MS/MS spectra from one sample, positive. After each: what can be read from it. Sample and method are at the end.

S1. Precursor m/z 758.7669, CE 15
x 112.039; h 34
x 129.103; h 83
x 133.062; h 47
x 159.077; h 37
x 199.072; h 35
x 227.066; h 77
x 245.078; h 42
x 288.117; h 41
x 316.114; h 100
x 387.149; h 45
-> Small ions: 159.077 C6H11N2O3+, 129.103 C6H13N2O+, 112.039 C5H6NO2+. No confident formula. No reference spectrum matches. The spectrum may be mixed. Observed at 490 s.

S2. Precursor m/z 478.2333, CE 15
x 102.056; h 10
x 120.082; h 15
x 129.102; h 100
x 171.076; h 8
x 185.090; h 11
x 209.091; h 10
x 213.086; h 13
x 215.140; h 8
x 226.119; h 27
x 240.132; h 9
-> Small ions: 171.076 C7H11N2O3+, 120.082 C8H10N+, 102.056 C4H8NO2+. No confident formula. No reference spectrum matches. The spectrum may be mixed. Observed at 490 s.

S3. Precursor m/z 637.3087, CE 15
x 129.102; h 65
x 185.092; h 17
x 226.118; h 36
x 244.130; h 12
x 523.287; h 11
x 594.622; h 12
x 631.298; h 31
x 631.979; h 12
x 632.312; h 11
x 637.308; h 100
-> No confident formula. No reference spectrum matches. The spectrum may be mixed. Observed at 491 s.

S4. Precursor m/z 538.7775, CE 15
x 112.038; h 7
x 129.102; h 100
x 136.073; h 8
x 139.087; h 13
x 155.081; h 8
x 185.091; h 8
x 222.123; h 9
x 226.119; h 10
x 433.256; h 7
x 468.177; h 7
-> Small ions: 139.087 C7H11N2O+. No confident formula. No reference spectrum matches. The spectrum may be mixed. Observed at 498 s.

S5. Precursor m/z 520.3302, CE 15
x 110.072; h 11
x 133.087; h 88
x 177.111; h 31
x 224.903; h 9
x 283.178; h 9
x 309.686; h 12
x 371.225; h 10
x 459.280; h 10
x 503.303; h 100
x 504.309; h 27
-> Tentative composition C22H50NO12+. Observed at 511 s.

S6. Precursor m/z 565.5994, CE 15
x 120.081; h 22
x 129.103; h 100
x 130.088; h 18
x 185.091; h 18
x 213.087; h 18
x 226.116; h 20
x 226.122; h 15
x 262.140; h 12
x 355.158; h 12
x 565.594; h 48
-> Small ions: 129.103 C6H13N2O+, 120.081 C8H10N+. Commonly read as 120.081 (phenylalanine immonium), though other structures fit. No confident formula. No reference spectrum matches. The spectrum may be mixed. Observed at 524 s.

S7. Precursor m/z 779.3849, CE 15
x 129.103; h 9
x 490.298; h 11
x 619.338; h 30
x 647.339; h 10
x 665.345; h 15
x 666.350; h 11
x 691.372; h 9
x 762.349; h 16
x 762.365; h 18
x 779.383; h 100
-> Mass differences fit NH3 to 762.365. Small ions: 129.103 C6H13N2O+. No confident formula. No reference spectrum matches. The spectrum may be mixed. Observed at 526 s.

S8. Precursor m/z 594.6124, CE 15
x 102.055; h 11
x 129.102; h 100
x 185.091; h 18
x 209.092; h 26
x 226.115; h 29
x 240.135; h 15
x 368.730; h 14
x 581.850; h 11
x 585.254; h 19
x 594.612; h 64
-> Small ions: 102.055 C4H8NO2+. No confident formula. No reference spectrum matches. The spectrum may be mixed. Observed at 526 s.

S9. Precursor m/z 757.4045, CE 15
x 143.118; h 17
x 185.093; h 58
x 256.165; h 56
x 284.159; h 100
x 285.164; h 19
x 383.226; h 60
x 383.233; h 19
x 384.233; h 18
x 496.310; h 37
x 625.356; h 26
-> Likely siloxane background ion. This scan alone may not settle the call. Estimated probability 0.93. The spectrum may be mixed. Observed at 529 s.

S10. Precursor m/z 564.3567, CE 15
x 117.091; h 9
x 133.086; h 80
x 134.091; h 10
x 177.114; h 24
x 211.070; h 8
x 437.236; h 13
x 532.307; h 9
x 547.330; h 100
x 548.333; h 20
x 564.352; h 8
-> The ion is C24H54NO13+. This scan alone may not settle the call. Observed at 537 s.

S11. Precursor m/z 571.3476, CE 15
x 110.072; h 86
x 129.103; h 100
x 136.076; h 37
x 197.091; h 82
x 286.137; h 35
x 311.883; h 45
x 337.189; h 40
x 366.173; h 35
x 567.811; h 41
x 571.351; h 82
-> Small ions: 136.076 C8H10NO+. Commonly read as 136.076 (tyrosine immonium), though other structures fit. No confident formula. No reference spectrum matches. The spectrum may be mixed. Observed at 538 s.

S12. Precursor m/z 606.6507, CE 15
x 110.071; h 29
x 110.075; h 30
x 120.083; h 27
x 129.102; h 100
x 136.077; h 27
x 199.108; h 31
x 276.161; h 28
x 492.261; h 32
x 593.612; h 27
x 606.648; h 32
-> Small ions: 110.071 C5H8N3+. Commonly read as 110.071 (histidine immonium), though other structures fit. No confident formula. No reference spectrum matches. The spectrum may be mixed. Observed at 541 s.

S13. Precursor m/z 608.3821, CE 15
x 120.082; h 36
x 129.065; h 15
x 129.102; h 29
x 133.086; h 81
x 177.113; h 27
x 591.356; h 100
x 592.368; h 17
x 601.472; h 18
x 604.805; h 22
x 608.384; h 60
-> Tentative composition C26H58NO14+. The spectrum may be mixed. Observed at 559 s.

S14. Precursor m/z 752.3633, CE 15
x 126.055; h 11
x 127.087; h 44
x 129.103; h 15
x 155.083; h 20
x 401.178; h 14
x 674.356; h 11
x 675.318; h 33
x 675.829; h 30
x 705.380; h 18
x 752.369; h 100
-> Small ions: 129.103 C6H13N2O+. No confident formula. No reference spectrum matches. The spectrum may be mixed. Observed at 559 s.

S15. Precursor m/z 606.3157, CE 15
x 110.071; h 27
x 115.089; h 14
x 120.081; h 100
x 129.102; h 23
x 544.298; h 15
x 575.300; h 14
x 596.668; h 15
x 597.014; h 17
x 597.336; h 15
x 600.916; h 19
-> Small ions: 120.081 C8H10N+, 110.071 C5H8N3+. Commonly read as 120.081 (phenylalanine immonium), 110.071 (histidine immonium), though other structures fit. No confident formula. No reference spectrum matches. The spectrum may be mixed. Observed at 564 s.

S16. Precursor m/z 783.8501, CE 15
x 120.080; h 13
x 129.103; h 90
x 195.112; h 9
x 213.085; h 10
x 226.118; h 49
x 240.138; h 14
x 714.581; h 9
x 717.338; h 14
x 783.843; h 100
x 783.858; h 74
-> Small ions: 129.103 C6H13N2O+. No confident formula. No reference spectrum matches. The spectrum may be mixed. Observed at 567 s.

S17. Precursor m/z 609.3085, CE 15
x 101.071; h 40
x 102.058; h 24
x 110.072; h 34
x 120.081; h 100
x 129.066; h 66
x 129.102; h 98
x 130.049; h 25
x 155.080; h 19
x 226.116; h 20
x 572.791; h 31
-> Small ions: 130.049 C5H8NO3+, 120.081 C8H10N+, 101.071 C4H9N2O+. Commonly read as 120.081 (phenylalanine immonium), though other structures fit. No confident formula. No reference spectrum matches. The spectrum may be mixed. Observed at 570 s.

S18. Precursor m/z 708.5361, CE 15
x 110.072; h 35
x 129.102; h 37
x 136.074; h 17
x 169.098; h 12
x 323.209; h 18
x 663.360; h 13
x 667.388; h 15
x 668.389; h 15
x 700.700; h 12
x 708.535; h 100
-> No confident formula. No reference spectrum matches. The spectrum may be mixed. Observed at 575 s.

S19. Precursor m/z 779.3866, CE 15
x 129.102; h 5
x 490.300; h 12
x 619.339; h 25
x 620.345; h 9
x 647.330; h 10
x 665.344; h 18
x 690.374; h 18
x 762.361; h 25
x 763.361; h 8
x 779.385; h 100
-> No confident formula. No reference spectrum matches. The spectrum may be mixed. Observed at 576 s.

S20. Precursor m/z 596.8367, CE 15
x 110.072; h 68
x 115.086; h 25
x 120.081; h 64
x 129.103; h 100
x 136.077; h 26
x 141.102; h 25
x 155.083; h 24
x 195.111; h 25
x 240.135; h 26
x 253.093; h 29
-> Small ions: 129.103 C6H13N2O+, 120.081 C8H10N+, 115.086 C5H11N2O+. Commonly read as 120.081 (phenylalanine immonium), though other structures fit. No confident formula. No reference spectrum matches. The spectrum may be mixed. Observed at 580 s.

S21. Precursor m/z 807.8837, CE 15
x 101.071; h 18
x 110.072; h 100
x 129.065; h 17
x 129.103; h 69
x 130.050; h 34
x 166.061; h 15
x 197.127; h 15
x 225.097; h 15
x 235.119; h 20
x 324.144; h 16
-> Small ions: 130.050 C5H8NO3+, 129.103 C6H13N2O+, 129.065 C5H9N2O2+, 101.071 C4H9N2O+. No confident formula. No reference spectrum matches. The spectrum may be mixed. Observed at 580 s.

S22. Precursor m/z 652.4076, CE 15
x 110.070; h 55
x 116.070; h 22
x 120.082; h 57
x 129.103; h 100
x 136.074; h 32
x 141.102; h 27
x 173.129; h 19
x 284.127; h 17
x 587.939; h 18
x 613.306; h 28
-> Tentative composition C28H62NO15+. This scan alone may not settle the call. Much of the strong signal is not assigned to this ion. The spectrum may be mixed. Observed at 582 s.

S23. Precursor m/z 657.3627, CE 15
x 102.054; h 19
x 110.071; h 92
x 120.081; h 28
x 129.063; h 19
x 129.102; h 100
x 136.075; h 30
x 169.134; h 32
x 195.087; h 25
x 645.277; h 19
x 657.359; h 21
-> Small ions: 169.134 C9H17N2O+, 129.102 C6H13N2O+, 120.081 C8H10N+, 110.071 C5H8N3+. Commonly read as 120.081 (phenylalanine immonium), 110.071 (histidine immonium), though other structures fit. No confident formula. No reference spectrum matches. The spectrum may be mixed. Observed at 583 s.

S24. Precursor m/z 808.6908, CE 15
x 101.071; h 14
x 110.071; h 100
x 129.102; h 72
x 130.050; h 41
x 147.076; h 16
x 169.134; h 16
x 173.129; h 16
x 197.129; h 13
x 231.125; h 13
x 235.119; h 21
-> Small ions: 147.076 C5H11N2O3+, 130.050 C5H8NO3+, 129.102 C6H13N2O+, 110.071 C5H8N3+, 101.071 C4H9N2O+. Commonly read as 110.071 (histidine immonium), though other structures fit. No confident formula. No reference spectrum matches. The spectrum may be mixed. Observed at 584 s.

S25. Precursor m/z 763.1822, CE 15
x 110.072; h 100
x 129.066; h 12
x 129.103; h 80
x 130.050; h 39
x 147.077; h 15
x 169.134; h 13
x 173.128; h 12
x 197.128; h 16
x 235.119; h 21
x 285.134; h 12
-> Small ions: 147.077 C5H11N2O3+, 130.050 C5H8NO3+, 129.103 C6H13N2O+, 129.066 C5H9N2O2+. No confident formula. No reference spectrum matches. The spectrum may be mixed. Observed at 586 s.

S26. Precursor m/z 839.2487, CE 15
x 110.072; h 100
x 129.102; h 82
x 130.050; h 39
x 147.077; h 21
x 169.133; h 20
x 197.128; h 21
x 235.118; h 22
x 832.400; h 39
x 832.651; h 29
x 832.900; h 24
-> Likely multiply charged ion. This ion alone may not settle the call. Estimated probability 0.90. The spectrum may be mixed. Observed at 586 s.

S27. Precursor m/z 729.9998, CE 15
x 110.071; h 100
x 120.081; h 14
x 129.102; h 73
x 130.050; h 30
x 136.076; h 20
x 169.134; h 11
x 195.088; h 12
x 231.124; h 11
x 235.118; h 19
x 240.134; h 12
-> Small ions: 169.134 C9H17N2O+, 130.050 C5H8NO3+, 120.081 C8H10N+, 110.071 C5H8N3+. Commonly read as 110.071 (histidine immonium), though other structures fit. No confident formula. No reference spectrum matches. The spectrum may be mixed. Observed at 587 s.

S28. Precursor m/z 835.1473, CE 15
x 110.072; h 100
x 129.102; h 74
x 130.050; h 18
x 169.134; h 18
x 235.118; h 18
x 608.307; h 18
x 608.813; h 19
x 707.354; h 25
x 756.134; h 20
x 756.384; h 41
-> Small ions: 130.050 C5H8NO3+. No confident formula. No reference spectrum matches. The spectrum may be mixed. Observed at 588 s.

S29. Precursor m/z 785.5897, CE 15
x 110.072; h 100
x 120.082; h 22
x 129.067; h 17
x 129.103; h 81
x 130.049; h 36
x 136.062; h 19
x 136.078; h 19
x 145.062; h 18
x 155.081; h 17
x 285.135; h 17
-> Small ions: 129.103 C6H13N2O+. No confident formula. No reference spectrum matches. The spectrum may be mixed. Observed at 591 s.

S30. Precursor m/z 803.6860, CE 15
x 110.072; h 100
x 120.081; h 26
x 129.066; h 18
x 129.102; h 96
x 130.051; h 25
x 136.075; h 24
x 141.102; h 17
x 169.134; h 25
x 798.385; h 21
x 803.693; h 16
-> Small ions: 129.066 C5H9N2O2+, 120.081 C8H10N+. Commonly read as 120.081 (phenylalanine immonium), though other structures fit. No confident formula. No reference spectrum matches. The spectrum may be mixed. Observed at 595 s.

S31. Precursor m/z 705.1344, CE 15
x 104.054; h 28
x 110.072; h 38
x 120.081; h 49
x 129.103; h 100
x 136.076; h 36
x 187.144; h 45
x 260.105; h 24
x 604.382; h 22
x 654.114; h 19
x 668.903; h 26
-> Small ions: 129.103 C6H13N2O+, 120.081 C8H10N+. Commonly read as 120.081 (phenylalanine immonium), though other structures fit. No confident formula. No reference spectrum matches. The spectrum may be mixed. Observed at 597 s.

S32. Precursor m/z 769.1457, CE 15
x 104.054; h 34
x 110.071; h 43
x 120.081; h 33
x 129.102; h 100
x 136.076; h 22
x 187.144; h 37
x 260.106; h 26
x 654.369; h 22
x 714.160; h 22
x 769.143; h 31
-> Small ions: 136.076 C8H10NO+, 120.081 C8H10N+. Commonly read as 136.076 (tyrosine immonium), 120.081 (phenylalanine immonium), though other structures fit. No confident formula. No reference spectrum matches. The spectrum may be mixed. Observed at 598 s.

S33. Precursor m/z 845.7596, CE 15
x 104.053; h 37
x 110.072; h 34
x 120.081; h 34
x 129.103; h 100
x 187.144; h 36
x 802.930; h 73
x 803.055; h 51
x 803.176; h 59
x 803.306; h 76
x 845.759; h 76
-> Small ions: 129.103 C6H13N2O+, 120.081 C8H10N+. Commonly read as 120.081 (phenylalanine immonium), though other structures fit. No confident formula. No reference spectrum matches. The spectrum may be mixed. Observed at 599 s.

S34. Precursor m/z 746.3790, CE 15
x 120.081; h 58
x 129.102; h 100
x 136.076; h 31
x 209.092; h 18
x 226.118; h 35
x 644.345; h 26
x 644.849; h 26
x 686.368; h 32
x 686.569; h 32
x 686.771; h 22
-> Small ions: 120.081 C8H10N+. Commonly read as 120.081 (phenylalanine immonium), though other structures fit. No confident formula. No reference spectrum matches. The spectrum may be mixed. Observed at 601 s.

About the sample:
Instrument: Waters SYNAPT G2-S
